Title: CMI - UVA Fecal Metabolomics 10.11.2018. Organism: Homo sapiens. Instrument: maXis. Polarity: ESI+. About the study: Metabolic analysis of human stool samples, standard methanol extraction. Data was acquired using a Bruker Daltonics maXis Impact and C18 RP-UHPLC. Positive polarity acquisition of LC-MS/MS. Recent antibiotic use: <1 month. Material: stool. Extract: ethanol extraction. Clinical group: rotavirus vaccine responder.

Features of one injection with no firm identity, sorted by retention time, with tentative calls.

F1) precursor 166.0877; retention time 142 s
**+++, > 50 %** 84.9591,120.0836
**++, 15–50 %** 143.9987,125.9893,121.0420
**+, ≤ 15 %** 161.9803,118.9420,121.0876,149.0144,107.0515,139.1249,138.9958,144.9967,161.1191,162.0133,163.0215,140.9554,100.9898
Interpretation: Tentative composition C9H12NO2+. A better scan would help confirm this. Some main peaks are unassigned, so the spectrum may be mixed.

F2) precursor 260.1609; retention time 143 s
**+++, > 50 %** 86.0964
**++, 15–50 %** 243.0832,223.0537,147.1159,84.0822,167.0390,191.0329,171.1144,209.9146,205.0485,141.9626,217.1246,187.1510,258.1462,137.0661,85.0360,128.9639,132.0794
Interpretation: Low-mass fragments fit 86.0964 C5H12N+, 84.0822 C5H10N+. Commonly read as 86.0964 (leucine or isoleucine immonium), 84.0822 (lysine or pipecolate immonium), though other structures fit. No confident formula. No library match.

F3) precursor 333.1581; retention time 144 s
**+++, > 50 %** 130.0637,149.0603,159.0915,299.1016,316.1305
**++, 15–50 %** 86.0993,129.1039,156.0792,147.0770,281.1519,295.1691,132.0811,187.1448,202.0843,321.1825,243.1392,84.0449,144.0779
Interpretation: Tentative composition C16H21N4O4+.

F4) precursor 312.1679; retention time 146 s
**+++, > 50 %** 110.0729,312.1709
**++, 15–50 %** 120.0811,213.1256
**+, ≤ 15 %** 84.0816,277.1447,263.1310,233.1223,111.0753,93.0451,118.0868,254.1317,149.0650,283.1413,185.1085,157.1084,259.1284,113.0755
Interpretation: Low-mass fragments fit 120.0811 C8H10N+, 118.0868 C5H12NO2+, 93.0451 C5H5N2+, 84.0816 C5H10N+. Commonly read as 120.0811 (phenylalanine immonium), though other structures fit. Candidate ion formulas, none certain: C13H22N5O4+ 0.09. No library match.

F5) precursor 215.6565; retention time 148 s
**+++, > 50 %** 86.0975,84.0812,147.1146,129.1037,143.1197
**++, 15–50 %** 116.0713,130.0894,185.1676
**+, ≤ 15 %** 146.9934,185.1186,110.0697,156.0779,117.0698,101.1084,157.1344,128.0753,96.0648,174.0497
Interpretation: No confident formula. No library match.

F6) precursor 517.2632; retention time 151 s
**+++, > 50 %** 187.1076,314.1716,215.1023 [C7H13N5O3+•],204.0977
**++, 15–50 %** 133.0613 [C4H9N2O3+],385.2101 [C17H29N4O6+],187.0723 [C7H11N2O4+],188.0704,205.0983,171.1146 [C8H15N2O2+],146.0607 [C9H8NO+],315.1738,127.0881 [C6H11N2O+]
**+, ≤ 15 %** 129.1042 [C6H13N2O+],303.1712,118.0652 [C8H8N+],120.0802,216.1057
Interpretation: Tentative composition C21H37N6O9+. The call may need more than this one scan.

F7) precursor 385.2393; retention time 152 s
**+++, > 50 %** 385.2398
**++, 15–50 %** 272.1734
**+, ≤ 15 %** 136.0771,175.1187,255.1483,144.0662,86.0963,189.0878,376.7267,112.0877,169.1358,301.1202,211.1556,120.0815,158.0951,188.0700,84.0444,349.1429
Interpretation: Low-mass fragments fit 169.1358 C9H17N2O+, 144.0662 C6H10NO3+, 120.0815 C8H10N+, 86.0963 C5H12N+, 84.0444 C4H6NO+. Commonly read as 120.0815 (phenylalanine immonium), 86.0963 (leucine or isoleucine immonium), though other structures fit. No confident formula. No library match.

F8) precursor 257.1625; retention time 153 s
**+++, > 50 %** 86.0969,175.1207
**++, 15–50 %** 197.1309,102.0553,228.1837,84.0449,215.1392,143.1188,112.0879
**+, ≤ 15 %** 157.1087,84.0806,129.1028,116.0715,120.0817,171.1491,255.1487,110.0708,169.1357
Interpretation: Candidate ion formulas, none certain: C11H21N4O3+ 0.67. If right, neutral C11H20N4O3, [M+H]+. Under C11H21N4O3+: fragments: 215.1392 C10H19N2O3+, 197.1309 C10H17N2O2+, 175.1207 C6H15N4O2+, 169.1357 C9H17N2O+, 157.1087 C6H13N4O+, 143.1188 C7H15N2O+, 129.1028 C6H13N2O+, 120.0817 C8H10N+, 116.0715 C5H10NO2+, 112.0879 C5H10N3+, 102.0553 C4H8NO2+, 86.0969 C5H12N+, 84.0806 C5H10N+, 84.0449 C4H6NO+. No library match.

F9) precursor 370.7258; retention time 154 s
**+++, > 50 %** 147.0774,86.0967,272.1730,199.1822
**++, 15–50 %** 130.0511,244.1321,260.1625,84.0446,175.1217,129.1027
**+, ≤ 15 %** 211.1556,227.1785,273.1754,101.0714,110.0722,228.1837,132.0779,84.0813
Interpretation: Low-mass fragments fit 147.0774 C5H11N2O3+, 130.0511 C5H8NO3+, 101.0714 C4H9N2O+, 86.0967 C5H12N+, 84.0813 C5H10N+, 84.0446 C4H6NO+. Commonly read as 86.0967 (leucine or isoleucine immonium), 84.0446 (glutamate or glutamine fragment), though other structures fit. No confident formula. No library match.

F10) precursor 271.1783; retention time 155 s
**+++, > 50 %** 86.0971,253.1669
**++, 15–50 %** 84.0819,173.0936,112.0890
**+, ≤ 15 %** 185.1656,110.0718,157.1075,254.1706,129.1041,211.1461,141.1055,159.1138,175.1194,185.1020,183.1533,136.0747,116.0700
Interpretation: Candidate ion formulas, none certain: C12H23N4O3+ 0.77. If right, neutral C12H22N4O3, [M+H]+. Under C12H23N4O3+: main product ions: 253.1669 C12H21N4O2+, 211.1461 C11H19N2O2+, 185.1656 C10H21N2O+, 175.1194 C6H15N4O2+, 173.0936 C7H13N2O3+, 159.1138 C7H15N2O2+, 129.1041 C6H13N2O+, 110.0718 C5H8N3+, 86.0971 C5H12N+, 84.0819 C5H10N+. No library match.

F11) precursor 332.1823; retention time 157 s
**+++, > 50 %** 86.0969 [C5H12N+]
**++, 15–50 %** 187.1092 [C8H15N2O3+],199.1817 [C11H23N2O+],217.1206 [C9H17N2O4+],84.0813 [C5H10N+],110.0714 [C5H8N3+]
**+, ≤ 15 %** 120.0830,227.1787 [C12H23N2O2+],221.0914,276.1514,156.0760,175.0870 [C10H11N2O+],129.1042 [C6H13N2O+],188.1295 [C9H18NO3+],219.1360 [C9H19N2O4+],215.1053 [C9H15N2O4+],142.0881 [C7H12NO2+],183.1509 [C10H19N2O+]
Interpretation: Likely formula C14H25N3O6 ([M+H]+, ion C14H26N3O6+).

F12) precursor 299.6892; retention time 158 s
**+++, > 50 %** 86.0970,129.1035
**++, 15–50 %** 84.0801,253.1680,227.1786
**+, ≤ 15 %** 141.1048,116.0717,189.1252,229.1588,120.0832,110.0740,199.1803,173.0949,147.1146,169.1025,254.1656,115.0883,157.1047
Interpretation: Low-mass fragments fit 86.0970 C5H12N+. Commonly read as 86.0970 (leucine or isoleucine immonium), though other structures fit. No confident formula. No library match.

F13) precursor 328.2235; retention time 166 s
**+++, > 50 %** 86.0970 [C5H12N+],136.0768 [C8H10NO+]
**++, 15–50 %** 143.1190 [C7H15N2O+],185.1652 [C10H21N2O+],213.1621 [C11H21N2O2+],215.1408 [C10H19N2O3+],272.1738
**+, ≤ 15 %** 175.1199,169.1360 [C9H17N2O+],171.1143 [C8H15N2O2+],183.1501 [C10H19N2O+],208.0302,182.0516,328.2215,231.1736 [C11H23N2O3+ (loss of C5H7NO)],211.1484,120.0825 [C8H10N+],84.0813 [C5H10N+]
Interpretation: Tentative composition C16H30N3O4+.

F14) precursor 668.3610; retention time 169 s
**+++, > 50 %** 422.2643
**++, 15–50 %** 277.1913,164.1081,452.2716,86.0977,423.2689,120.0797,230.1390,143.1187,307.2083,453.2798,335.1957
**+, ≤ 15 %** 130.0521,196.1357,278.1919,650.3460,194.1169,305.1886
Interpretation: Low-mass fragments fit 86.0977 C5H12N+. Commonly read as 86.0977 (leucine or isoleucine immonium), though other structures fit. No confident formula. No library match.

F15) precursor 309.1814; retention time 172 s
**+++, > 50 %** 120.0816 [C8H10N+]
**++, 15–50 %** 136.0771 [C8H10NO+],152.0584 [C7H8N2O2+•],210.1168 [C14H14N2+•],91.0536,84.0819 [C5H10N+]
**+, ≤ 15 %** 193.0849,307.1623,251.1789 [C14H23N2O2+ (loss of C2H2O2)],137.0805,147.1160,121.0657 [C8H9O+],290.2103,220.1438,83.0854 [C6H11+],86.0952,307.1221,132.0815 [C9H10N+]
Interpretation: Tentative composition C16H25N2O4+.
Candidates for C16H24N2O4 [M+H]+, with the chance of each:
- Bestatin, CC(C)CC(NC(=O)C(O)C(N)Cc1ccccc1)C(=O)O 26%
- something else 74%

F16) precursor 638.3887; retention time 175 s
**+++, > 50 %** 215.1407 [C10H19N2O3+],425.2762
**++, 15–50 %** 186.1263,183.1512 [C10H19N2O+],424.2591 [C20H34N5O5+],426.2802,211.1457 [C11H19N2O2+],311.1771 [C19H23N2O2+],214.1200 [C9H16N3O3+]
**+, ≤ 15 %** 141.1022,120.0828 [C8H10N+],144.0789,159.0935 [C10H11N2+],187.1243 [C12H15N2+],407.2391 [C18H35N2O8+],133.0862,86.0978 [C5H12N+],216.1429
Interpretation: Likely formula C30H51N7O8 ([M+H]+, ion C30H52N7O8+). Class: Polypeptides.

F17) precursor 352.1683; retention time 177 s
**+++, > 50 %** 159.0928 [C10H11N2+],132.0813 [C9H10N+]
**++, 15–50 %** 120.0817 [C8H10N+],335.1400 [C20H19N2O3+ (loss of NH3)],237.1221,130.0662 [C9H8N+],180.1024 [C10H14NO2+],146.0591,310.0865,144.0818 [C10H10N+],170.0652,175.1225,86.0953,97.0672,84.0808 [C5H10N+]
**+, ≤ 15 %** 118.0664 [C8H8N+],133.0910,333.1586
Interpretation: [M+H]+ of C20H21N3O3; probably Trp-Phe, NC(Cc1c[nH]c2ccccc12)C(=O)NC(Cc1ccccc1)C(=O)O or a near isomer. Class: Carboxylic acids and derivatives.
Candidates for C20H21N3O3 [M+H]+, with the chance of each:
- Trp-Phe, NC(Cc1c[nH]c2ccccc12)C(=O)NC(Cc1ccccc1)C(=O)O 43%
- H-phe-trp-oh, NC(Cc1ccccc1)C(=O)NC(Cc1c[nH]c2ccccc12)C(=O)O 14%
- something else 43%

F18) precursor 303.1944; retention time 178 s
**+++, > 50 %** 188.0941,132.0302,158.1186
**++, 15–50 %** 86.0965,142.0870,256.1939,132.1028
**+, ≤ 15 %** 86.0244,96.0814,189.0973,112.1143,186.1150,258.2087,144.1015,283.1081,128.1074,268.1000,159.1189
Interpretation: Low-mass fragments fit 96.0814 C6H10N+, 86.0965 C5H12N+, 86.0244 C3H4NO2+. Commonly read as 86.0965 (leucine or isoleucine immonium), though other structures fit. No confident formula. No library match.

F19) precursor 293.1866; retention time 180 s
**+++, > 50 %** 194.1197 [C11H16NO2+ (loss of C5H9NO)],120.0815 [C8H10N+]
**+, ≤ 15 %** 137.0474 [C7H7NO2+•],195.1229,293.1887 [precursor],136.0637,121.0865,103.0549,219.1501,178.0862,146.1216,177.0890
Interpretation: [M+H]+ of C16H24N2O3; probably CCOC(=O)C(Cc1ccccc1)NC(=O)C(N)C(C)C or a near isomer. Class: Carboxylic acids and derivatives.
Candidates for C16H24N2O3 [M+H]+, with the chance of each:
- CCOC(=O)C(Cc1ccccc1)NC(=O)C(N)C(C)C 71%
- something else 29%

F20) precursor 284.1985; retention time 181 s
**+++, > 50 %** 114.0674 [C4H8N3O+],252.1739 [C13H22N3O2+ (loss of CH4O)]
**++, 15–50 %** 284.1986 [precursor],206.1672 [C12H20N3+ (loss of C2H6O3)],85.0289 [C4H5O2+],122.0715 [C6H8N3+],261.0449,234.1607 [C13H20N3O+ (loss of CH6O2)]
**+, ≤ 15 %** 86.0974 [C5H12N+],169.0885,227.0592,95.0863 [C7H11+],130.0676,137.0956,227.1292,209.1226,263.0838,128.0650
Interpretation: Likely formula C14H25N3O3 ([M+H]+, ion C14H26N3O3+). A better scan would help confirm this.

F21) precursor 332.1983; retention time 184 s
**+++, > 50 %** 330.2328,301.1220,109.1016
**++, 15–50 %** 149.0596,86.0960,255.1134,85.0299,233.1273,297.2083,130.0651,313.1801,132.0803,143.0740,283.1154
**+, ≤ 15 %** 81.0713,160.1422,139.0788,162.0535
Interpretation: Tentative composition C18H26N3O3+. A better scan would help confirm this.

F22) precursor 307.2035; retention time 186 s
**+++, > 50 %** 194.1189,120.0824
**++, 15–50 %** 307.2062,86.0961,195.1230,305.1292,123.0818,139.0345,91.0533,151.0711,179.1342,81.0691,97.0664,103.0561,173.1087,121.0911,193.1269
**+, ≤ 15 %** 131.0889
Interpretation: Low-mass fragments fit 120.0824 C8H10N+, 103.0561 C8H7+, 97.0664 C6H9O+, 86.0961 C5H12N+. Commonly read as 120.0824 (phenylalanine immonium), 86.0961 (leucine or isoleucine immonium), though other structures fit. Candidate ion formulas, none certain: C17H27N2O3+ 0.35. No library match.

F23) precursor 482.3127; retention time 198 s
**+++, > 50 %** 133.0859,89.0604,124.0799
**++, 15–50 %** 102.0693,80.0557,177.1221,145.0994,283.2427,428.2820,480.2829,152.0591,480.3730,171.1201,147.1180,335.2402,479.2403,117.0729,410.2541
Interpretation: Losses from the precursor: 3 H2O to 428.2820. Low-mass fragments fit 147.1180 C11H15+, 89.0604 C4H9O2+. Commonly read as 89.0604 (polyethylene glycol unit), though other structures fit. No confident formula. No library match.

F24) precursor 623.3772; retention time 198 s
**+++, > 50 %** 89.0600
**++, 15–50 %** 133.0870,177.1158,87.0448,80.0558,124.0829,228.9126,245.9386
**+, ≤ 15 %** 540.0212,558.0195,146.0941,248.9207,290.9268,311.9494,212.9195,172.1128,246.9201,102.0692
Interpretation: Low-mass fragments fit 89.0600 C4H9O2+, 87.0448 C4H7O2+. Commonly read as 89.0600 (polyethylene glycol unit), though other structures fit. No confident formula. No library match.

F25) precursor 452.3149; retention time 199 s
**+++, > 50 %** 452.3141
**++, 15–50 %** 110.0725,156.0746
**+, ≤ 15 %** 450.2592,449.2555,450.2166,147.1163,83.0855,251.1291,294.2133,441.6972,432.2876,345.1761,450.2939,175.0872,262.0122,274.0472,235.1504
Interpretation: Tentative composition C24H42N3O5+. A better scan would help confirm this.
